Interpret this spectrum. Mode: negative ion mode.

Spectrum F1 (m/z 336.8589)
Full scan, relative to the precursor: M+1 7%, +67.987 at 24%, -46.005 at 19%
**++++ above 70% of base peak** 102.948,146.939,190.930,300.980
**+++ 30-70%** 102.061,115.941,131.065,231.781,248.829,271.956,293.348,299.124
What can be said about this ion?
Likely inorganic or metal-containing ion. Confidence 0.65. RT 51 s. CE 40.

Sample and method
Organism or sample type: Triticum aestivum
Instrument: Thermo Q Exactive HF-X Orbitrap
Method: negative polarity, C18
Strain: Zhengmai 7698
Extract: 80% methanol
Material: grain
Run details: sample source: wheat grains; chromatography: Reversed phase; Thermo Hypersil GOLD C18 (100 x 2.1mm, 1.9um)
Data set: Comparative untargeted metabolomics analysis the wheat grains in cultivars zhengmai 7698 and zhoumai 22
